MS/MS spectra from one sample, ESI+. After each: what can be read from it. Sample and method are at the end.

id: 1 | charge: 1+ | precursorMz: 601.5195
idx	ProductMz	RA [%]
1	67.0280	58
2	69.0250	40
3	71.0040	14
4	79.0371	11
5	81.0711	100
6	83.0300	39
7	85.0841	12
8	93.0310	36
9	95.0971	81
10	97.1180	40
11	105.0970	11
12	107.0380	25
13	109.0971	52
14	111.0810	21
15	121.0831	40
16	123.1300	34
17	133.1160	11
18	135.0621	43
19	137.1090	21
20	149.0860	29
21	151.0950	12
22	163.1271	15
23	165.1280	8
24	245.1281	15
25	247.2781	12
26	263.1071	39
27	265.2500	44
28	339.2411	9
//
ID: Best ion formula, uncertain: C39H69O4+. tR 2334 s.

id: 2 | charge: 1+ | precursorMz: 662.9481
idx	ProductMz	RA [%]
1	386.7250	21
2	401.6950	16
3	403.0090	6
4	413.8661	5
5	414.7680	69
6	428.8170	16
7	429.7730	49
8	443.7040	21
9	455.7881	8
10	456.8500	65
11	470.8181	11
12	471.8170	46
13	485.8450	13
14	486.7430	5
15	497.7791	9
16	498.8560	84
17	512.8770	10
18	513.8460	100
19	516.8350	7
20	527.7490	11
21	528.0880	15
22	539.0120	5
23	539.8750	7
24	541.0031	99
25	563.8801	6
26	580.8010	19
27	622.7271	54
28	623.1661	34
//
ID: Reads as inorganic or metal-containing ion. tR 2328 s.

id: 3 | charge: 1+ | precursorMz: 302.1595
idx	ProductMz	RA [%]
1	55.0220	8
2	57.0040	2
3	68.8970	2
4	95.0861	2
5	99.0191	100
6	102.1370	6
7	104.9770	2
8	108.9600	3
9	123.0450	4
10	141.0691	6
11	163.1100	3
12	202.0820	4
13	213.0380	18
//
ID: Ion formula C14H24NO6+; adduct and structure open. This scan alone may not settle the call. Some main peaks are unassigned, so the spectrum may be mixed. tR 2329 s.

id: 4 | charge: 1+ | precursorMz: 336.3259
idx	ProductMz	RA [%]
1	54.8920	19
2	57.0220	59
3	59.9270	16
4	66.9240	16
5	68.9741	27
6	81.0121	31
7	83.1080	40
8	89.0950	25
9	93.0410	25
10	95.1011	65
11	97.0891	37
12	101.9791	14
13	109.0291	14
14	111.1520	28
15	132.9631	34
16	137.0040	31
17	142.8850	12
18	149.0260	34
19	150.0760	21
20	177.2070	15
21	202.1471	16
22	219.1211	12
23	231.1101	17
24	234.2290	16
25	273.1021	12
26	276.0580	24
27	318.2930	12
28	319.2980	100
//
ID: Best ion formula, uncertain: C22H42NO+. tR 2329 s.

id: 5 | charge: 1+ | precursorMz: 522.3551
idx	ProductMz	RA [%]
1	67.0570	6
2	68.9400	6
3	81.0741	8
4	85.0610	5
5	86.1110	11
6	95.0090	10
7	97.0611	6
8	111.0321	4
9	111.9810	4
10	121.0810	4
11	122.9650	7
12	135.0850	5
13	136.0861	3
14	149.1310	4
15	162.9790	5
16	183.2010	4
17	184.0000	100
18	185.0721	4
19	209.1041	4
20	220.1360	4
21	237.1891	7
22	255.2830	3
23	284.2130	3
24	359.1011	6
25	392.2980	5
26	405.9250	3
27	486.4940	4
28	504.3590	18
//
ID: Best ion formula, uncertain: C26H53NO7P+. tR 2330 s.
Annotated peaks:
162.9790 C4H4O5P+
184.0000 C3H7NO6P+

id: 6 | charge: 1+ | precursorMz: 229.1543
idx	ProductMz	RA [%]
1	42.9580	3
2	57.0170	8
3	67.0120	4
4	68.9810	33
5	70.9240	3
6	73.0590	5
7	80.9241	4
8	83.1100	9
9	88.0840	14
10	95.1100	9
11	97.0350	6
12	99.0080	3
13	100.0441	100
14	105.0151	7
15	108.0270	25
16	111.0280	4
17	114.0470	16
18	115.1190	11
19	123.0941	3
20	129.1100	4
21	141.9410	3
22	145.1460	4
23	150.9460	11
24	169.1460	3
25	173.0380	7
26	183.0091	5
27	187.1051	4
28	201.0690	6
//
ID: Best ion formula, uncertain: C11H21N2O3+. This scan alone may not settle the call. Some main peaks are unassigned, so the spectrum may be mixed. tR 2329 s.

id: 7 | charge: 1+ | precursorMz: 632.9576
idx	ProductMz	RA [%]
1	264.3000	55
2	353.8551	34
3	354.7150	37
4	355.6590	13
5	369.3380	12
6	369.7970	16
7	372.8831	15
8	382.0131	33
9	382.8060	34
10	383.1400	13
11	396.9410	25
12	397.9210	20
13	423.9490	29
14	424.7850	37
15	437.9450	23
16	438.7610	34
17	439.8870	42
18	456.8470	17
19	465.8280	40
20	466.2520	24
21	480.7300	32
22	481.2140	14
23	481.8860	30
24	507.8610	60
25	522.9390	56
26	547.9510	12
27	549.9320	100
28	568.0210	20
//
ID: Reads as inorganic or metal-containing ion. tR 2329 s.

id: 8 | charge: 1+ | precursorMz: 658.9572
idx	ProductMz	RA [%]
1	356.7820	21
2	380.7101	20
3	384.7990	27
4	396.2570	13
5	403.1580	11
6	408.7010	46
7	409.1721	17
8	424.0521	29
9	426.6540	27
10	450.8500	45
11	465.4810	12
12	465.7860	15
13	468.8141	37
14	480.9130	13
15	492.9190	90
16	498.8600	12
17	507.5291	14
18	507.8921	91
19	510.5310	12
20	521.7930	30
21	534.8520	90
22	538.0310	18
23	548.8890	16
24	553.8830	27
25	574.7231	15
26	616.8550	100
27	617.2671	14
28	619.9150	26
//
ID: Reads as inorganic or metal-containing ion. tR 2330 s.

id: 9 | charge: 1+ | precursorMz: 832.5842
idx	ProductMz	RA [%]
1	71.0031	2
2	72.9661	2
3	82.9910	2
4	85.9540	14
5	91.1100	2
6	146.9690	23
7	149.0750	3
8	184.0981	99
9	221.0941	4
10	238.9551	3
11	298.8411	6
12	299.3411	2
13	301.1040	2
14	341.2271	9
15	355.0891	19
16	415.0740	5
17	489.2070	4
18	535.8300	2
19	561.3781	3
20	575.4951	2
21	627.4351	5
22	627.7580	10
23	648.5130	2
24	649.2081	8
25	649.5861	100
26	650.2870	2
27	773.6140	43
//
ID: Ion C46H84NNaO8P+, likely [M+Na]+ of C46H84NO8P; structure open. This scan alone may not settle the call. tR 2333 s.

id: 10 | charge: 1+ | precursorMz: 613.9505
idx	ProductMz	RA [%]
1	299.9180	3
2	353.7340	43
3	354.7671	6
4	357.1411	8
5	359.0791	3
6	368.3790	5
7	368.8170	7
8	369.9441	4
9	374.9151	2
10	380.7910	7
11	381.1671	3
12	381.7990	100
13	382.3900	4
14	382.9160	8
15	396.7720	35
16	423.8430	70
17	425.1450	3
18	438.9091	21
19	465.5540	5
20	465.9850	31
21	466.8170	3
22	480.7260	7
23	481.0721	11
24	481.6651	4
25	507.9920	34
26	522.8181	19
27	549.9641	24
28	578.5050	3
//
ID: Reads as inorganic or metal-containing ion. tR 2329 s.

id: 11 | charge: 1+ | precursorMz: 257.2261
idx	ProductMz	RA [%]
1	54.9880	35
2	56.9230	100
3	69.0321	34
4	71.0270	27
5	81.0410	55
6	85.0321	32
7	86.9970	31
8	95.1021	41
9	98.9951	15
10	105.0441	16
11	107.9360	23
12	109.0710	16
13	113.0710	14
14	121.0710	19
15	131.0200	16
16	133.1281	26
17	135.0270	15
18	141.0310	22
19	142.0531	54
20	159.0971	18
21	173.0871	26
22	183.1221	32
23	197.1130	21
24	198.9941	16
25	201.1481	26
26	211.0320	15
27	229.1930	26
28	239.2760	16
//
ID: Precursor loses C2H4 to 229.1930. tR 2329 s.

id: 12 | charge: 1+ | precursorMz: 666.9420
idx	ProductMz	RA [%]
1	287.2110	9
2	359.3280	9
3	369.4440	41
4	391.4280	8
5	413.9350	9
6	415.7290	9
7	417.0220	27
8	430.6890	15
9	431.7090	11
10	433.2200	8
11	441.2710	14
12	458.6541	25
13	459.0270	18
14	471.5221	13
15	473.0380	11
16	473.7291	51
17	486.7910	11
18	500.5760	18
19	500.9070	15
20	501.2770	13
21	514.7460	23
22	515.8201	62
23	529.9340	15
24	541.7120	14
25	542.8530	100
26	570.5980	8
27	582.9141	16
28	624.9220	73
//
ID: Reads as inorganic or metal-containing ion. tR 2332 s.

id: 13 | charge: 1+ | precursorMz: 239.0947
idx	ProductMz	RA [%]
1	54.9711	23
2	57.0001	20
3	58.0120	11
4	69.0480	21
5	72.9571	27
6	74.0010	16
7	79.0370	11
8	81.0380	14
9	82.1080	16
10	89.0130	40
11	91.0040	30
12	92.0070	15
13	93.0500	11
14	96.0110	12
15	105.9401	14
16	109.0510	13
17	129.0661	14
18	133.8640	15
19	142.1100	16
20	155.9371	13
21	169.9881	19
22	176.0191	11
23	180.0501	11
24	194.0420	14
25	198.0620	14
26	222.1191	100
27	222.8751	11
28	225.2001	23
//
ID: Unassigned. tR 2329 s.

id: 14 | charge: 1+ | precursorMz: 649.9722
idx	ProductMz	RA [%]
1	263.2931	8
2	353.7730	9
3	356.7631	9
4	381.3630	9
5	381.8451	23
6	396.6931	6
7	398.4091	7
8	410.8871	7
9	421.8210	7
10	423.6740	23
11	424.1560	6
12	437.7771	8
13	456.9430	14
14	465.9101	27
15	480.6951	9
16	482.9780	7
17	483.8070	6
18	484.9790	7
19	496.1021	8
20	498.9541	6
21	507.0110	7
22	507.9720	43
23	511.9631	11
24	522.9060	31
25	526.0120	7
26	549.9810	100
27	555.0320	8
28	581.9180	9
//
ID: Reads as inorganic or metal-containing ion. tR 2334 s.

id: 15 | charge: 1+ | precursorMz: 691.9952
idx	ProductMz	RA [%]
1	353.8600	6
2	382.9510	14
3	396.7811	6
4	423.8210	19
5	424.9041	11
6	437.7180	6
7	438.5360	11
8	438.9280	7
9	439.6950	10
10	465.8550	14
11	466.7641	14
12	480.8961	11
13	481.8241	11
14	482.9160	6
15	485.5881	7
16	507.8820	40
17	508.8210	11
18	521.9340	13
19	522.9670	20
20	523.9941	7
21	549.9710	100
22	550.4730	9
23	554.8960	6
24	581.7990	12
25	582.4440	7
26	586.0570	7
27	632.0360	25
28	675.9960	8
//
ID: Reads as inorganic or metal-containing ion. tR 2332 s.

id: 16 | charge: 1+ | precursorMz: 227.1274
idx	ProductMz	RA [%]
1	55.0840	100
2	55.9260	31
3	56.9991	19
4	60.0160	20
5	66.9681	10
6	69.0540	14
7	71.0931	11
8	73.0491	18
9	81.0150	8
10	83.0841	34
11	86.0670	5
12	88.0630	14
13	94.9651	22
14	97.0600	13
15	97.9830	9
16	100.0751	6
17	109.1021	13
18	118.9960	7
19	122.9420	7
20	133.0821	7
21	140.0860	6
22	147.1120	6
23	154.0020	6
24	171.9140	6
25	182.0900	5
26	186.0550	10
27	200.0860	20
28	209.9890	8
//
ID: Best ion formula, uncertain: C12H19O4+. This scan alone may not settle the call. Some main peaks are unassigned, so the spectrum may be mixed. tR 2330 s.

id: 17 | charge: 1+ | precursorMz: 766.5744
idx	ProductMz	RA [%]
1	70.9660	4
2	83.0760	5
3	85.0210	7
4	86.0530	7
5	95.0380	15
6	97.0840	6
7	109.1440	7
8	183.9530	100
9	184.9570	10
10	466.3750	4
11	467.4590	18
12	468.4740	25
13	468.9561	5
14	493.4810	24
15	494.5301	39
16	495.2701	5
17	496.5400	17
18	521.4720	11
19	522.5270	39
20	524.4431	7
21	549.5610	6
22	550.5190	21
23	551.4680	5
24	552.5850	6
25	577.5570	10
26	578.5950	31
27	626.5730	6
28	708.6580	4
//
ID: Best ion formula, uncertain: C44H81NO7P+. tR 2330 s.

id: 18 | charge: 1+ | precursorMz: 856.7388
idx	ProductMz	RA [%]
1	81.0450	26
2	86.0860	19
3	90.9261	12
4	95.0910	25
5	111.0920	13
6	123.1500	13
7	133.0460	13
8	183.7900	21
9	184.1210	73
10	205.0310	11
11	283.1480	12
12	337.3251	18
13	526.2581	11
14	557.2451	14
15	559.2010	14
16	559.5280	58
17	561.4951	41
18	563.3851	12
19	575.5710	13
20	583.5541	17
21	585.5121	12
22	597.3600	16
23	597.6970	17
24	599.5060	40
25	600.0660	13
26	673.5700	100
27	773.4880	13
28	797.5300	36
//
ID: Best ion formula, uncertain: C54H98NO6+. Some main peaks are unassigned, so the spectrum may be mixed. tR 2330 s.

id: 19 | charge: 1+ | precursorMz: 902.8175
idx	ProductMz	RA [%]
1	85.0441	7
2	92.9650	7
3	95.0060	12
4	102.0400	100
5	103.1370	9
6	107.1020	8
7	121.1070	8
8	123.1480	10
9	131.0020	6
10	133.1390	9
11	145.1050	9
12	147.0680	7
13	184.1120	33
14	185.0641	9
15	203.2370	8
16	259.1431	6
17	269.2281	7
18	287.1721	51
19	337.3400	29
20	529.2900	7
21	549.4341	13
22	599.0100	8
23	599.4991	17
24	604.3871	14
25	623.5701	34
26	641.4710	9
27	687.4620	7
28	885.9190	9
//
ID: Best ion formula, uncertain: C57H108NO6+. Some main peaks are unassigned, so the spectrum may be mixed. tR 2335 s.

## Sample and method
Organism: Homo sapiens
Acquired on: Orbitrap Eclipse
Sample: method: MS/MS in quadrupole linear ion trap; material: plasma (NIST SRM 1950 reference material)
Project: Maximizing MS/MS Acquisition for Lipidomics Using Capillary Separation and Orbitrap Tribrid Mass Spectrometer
